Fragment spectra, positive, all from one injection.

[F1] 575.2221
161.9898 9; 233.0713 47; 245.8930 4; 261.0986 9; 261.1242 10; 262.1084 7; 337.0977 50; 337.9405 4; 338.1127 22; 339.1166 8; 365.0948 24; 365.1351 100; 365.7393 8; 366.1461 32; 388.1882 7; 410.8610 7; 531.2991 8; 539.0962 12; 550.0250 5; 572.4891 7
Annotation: Ion C31H36NaO9+, likely [M+Na]+ of C31H36O9; structure open. A better scan would help confirm this. Estimated probability 0.74. Retention 6.8 min.
Peak assignments: 261.1242 = C17H18NaO+ | 261.0986 = C11H17O7+

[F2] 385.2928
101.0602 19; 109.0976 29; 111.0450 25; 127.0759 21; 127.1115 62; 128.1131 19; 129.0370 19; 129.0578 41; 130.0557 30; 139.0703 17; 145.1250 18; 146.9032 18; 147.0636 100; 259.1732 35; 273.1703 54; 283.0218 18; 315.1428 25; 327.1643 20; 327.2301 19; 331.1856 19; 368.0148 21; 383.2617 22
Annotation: Ion formula probably C22H41O5+. A better scan would help confirm this. Some main peaks are unassigned, so the spectrum may be mixed. Retention 7.1 min.

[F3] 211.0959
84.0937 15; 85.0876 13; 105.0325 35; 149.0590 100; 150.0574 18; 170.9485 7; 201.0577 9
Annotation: [M+H]+ of C11H14O4, probably 2-(2-Hydroxyethoxy)ethyl benzoate, O=C(OCCOCCO)c1ccccc1. Estimated probability 0.80. Retention 6.5 min.
Peak assignments: 149.0590 = C9H9O2+ (*CCOC(=O)c1ccccc1) | 105.0325 = C7H5O+ benzoyl
Structure candidates for C11H14O4 [M+H]+, most likely first: 2-(2-Hydroxyethoxy)ethyl benzoate, O=C(OCCOCCO)c1ccccc1 0.80 | none of these 0.20

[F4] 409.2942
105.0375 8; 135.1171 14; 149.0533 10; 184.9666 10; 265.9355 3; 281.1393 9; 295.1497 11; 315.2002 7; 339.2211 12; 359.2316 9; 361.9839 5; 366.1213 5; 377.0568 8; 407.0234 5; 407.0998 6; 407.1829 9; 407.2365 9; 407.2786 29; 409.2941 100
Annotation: Ion formula C22H42NaO5+; adduct and structure open. Another ion of the same compound would help confirm this. Retention 7.0 min.

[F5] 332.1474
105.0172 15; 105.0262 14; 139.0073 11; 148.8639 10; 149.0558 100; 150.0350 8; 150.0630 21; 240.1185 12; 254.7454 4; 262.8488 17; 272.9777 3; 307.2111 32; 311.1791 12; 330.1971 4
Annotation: Ion formula probably C18H22NO5+. A better scan would help confirm this. Some main peaks are unassigned, so the spectrum may be mixed. Retention 6.4 min.

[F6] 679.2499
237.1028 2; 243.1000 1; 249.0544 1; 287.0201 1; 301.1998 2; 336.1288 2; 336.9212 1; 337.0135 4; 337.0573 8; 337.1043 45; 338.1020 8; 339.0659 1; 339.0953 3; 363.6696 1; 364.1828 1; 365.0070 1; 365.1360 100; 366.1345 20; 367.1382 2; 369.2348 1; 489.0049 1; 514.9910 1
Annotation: Formula candidates: C33H44O13P+ 0.12. Retention 7.5 min.

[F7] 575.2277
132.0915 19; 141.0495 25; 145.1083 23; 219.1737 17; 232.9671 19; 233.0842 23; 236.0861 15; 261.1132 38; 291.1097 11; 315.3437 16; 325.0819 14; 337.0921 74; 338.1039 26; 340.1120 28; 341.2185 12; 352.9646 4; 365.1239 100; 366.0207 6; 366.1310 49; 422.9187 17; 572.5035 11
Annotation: Ion C31H36NaO9+, likely [M+Na]+ of C31H36O9; structure open. A better scan would help confirm this. Estimated probability 0.72. Retention 7.4 min.
Peak assignments: 325.0819 = C20H14NaO3+ | 291.1097 = C12H19O8+ | 261.1132 = C15H17O4+

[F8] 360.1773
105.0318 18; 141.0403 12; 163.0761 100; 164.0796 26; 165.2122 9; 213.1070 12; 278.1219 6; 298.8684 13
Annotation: [M+NH4]+ of C20H22O5; best candidate, uncertain: Di(propylene glycol) dibenzoate, CC(COCC(C)OC(=O)c1ccccc1)OC(=O)c1ccccc1. Estimated probability 0.60. Retention 6.3 min.
Peak assignments: 163.0761 = C10H11O2+ (loss of C10H15NO3) | 105.0318 = C7H5O+
Structure candidates for C20H22O5 [M+NH4]+, most likely first: Di(propylene glycol) dibenzoate, CC(COCC(C)OC(=O)c1ccccc1)OC(=O)c1ccccc1 0.60 | 2-(2-benzoyloxypropoxy)propyl benzoate, CC(COC(=O)c1ccccc1)OCC(C)OC(=O)c1ccccc1 0.14 | 2-(1-benzoyloxypropan-2-yloxy)propyl benzoate, CC(COC(=O)c1ccccc1)OC(C)COC(=O)c1ccccc1 0.06 | 3-(3-benzoyloxypropoxy)propyl benzoate, O=C(OCCCOCCCOC(=O)c1ccccc1)c1ccccc1 0.04 | none of these 0.16

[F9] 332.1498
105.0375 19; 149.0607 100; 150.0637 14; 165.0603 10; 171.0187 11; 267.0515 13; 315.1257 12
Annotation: Ion C18H22NO5+, likely [M+NH4]+ of C18H18O5; structure open. A better scan would help confirm this. Estimated probability 0.71. Retention 6.3 min.
Peak assignments: 315.1257 = C18H19O5+ (loss of NH3) | 149.0607 = C9H9O2+ (loss of C9H13NO3)
Structure candidates for C18H18O5 [M+NH4]+, most likely first: Diethylene glycol dibenzoate, O=C(OCCOCCOC(=O)c1ccccc1)c1ccccc1 0.32 | none of these 0.68

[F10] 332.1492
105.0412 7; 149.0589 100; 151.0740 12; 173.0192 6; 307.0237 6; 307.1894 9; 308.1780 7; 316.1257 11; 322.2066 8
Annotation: Ion formula C18H22NO5+; adduct and structure open. A better scan would help confirm this. Estimated probability 0.94. Retention 6.4 min.
Peak assignments: 151.0740 = C9H11O2+ (loss of C9H11NO3) | 149.0589 = C9H9O2+ (loss of C9H13NO3)

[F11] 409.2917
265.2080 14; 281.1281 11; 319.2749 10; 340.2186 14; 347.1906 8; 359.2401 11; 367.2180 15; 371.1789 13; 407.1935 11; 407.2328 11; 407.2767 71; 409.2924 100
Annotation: Ion formula C22H42NaO5+; adduct and structure open. Another ion of the same compound would help confirm this. Retention 6.8 min.

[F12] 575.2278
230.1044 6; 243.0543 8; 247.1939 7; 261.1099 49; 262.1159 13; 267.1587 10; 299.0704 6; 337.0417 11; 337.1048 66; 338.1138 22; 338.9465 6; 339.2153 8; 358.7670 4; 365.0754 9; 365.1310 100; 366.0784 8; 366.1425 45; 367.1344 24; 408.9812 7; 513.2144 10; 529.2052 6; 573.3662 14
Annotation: Ion C31H36NaO9+, likely [M+Na]+ of C31H36O9; structure open. Estimated probability 0.76. Retention 6.8 min.

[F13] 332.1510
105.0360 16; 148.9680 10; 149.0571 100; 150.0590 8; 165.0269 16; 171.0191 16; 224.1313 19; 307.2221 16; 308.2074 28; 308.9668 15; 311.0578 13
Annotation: Ion formula C18H22NO5+; adduct and structure open. A better scan would help confirm this. Some main peaks are unassigned, so the spectrum may be mixed. Retention 6.4 min.

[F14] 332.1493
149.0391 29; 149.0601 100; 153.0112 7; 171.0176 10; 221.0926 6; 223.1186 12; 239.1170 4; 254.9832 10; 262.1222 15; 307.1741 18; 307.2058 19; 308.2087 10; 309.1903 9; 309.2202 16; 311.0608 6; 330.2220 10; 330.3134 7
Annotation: Ion C18H22NO5+, likely [M+NH4]+ of C18H18O5; structure open. A better scan would help confirm this. Estimated probability 0.71. Retention 6.2 min.
Peak assignments: 149.0601 = C9H9O2+ (loss of C9H13NO3)
Structure candidates for C18H18O5 [M+NH4]+, most likely first: Diethylene glycol dibenzoate, O=C(OCCOCCOC(=O)c1ccccc1)c1ccccc1 0.32 | none of these 0.68

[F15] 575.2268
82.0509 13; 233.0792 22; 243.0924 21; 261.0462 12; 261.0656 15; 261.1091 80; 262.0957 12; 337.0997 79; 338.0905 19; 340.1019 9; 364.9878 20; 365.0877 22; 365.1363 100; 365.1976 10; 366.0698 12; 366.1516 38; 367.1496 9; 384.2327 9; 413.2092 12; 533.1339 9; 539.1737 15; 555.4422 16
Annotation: Ion C31H36NaO9+, likely [M+Na]+ of C31H36O9; structure open. A better scan would help confirm this. Estimated probability 0.71. Retention 6.3 min.
Peak assignments: 367.1496 = C20H24NaO5+ | 261.1091 = C13H18NaO4+

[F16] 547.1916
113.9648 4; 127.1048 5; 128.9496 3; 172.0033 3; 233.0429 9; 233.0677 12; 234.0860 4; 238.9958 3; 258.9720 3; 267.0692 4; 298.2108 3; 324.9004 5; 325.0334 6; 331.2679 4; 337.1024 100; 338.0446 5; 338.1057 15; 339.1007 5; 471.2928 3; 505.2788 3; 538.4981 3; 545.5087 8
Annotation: Formula candidates: C26H31N2O11+ 0.08. Retention 7.4 min.

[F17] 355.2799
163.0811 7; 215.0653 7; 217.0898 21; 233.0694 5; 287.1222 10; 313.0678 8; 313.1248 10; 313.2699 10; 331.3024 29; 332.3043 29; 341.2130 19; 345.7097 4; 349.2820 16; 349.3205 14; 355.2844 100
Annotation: Ion formula probably C21H39O4+. A better scan would help confirm this. Some main peaks are unassigned, so the spectrum may be mixed. Retention 6.2 min.

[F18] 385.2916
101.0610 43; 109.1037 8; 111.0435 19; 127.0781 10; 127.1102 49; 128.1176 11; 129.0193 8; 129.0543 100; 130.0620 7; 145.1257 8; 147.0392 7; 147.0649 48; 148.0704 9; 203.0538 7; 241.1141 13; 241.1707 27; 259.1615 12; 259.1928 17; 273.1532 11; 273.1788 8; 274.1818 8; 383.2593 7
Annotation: Ion formula probably C22H41O5+. Estimated probability 0.57. Retention 7.2 min.
Peak assignments: 259.1928 = C14H27O4+ (loss of C8H14O) | 147.0649 = C6H11O4+ | 129.0543 = C6H9O3+ | 129.0193 = C5H5O4+ | 127.1102 = C8H15O+ | 111.0435 = C6H7O2+ | 101.0610 = C5H9O2+

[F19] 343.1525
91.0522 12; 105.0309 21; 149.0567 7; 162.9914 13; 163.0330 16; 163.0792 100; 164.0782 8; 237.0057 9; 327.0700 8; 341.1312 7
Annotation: Ion formula probably C20H23O5+. A better scan would help confirm this. Some main peaks are unassigned, so the spectrum may be mixed. Retention 7.2 min.

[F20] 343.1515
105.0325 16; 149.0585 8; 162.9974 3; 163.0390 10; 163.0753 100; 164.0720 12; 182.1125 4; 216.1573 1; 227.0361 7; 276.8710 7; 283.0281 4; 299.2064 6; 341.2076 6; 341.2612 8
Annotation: [M+H]+ of C20H22O5; best candidate, uncertain: Di(propylene glycol) dibenzoate, CC(COCC(C)OC(=O)c1ccccc1)OC(=O)c1ccccc1. A better scan would help confirm this. Estimated probability 0.50. Retention 7.2 min.
Peak assignments: 227.0361 = C13H7O4+ (loss of C7H16O) | 163.0753 = C10H11O2+ (loss of C10H12O3) | 163.0390 = C9H7O3+ (loss of C11H16O2) | 149.0585 = C9H9O2+ (loss of C11H14O3) | 105.0325 = C7H5O+
Structure candidates for C20H22O5 [M+H]+, most likely first: Di(propylene glycol) dibenzoate, CC(COCC(C)OC(=O)c1ccccc1)OC(=O)c1ccccc1 0.50 | 2-(2-benzoyloxypropoxy)propyl benzoate, CC(COC(=O)c1ccccc1)OCC(C)OC(=O)c1ccccc1 0.05 | 3-(3-benzoyloxypropoxy)propyl benzoate, O=C(OCCCOCCCOC(=O)c1ccccc1)c1ccccc1 0.04 | none of these 0.41

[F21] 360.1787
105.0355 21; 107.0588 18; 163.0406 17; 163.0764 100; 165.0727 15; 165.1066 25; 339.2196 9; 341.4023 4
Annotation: Likely Di(propylene glycol) dibenzoate, CC(COCC(C)OC(=O)c1ccccc1)OC(=O)c1ccccc1 or a close isomer (C20H22O5, [M+NH4]+). Likely class: Benzene and substituted derivatives. A better scan would help confirm this. Estimated probability 0.78. Retention 6.5 min.
Peak assignments: 163.0764 = C10H11O2+ (loss of C10H15NO3) | 163.0406 = C9H7O3+ (loss of C11H19NO2)
Structure candidates for C20H22O5 [M+NH4]+, most likely first: Di(propylene glycol) dibenzoate, CC(COCC(C)OC(=O)c1ccccc1)OC(=O)c1ccccc1 0.46 | 2-(2-benzoyloxypropoxy)propyl benzoate, CC(COC(=O)c1ccccc1)OCC(C)OC(=O)c1ccccc1 0.19 | 2-(1-benzoyloxypropan-2-yloxy)propyl benzoate, CC(COC(=O)c1ccccc1)OC(C)COC(=O)c1ccccc1 0.09 | 3-(3-benzoyloxypropoxy)propyl benzoate, O=C(OCCCOCCCOC(=O)c1ccccc1)c1ccccc1 0.08 | none of these 0.18

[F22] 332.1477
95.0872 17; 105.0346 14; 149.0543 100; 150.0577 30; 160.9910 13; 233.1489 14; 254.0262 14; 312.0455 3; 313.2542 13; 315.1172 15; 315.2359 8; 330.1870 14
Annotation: Ion formula probably C18H22NO5+. A better scan would help confirm this. Some main peaks are unassigned, so the spectrum may be mixed. Retention 6.9 min.

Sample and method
Instrument: maXis
Run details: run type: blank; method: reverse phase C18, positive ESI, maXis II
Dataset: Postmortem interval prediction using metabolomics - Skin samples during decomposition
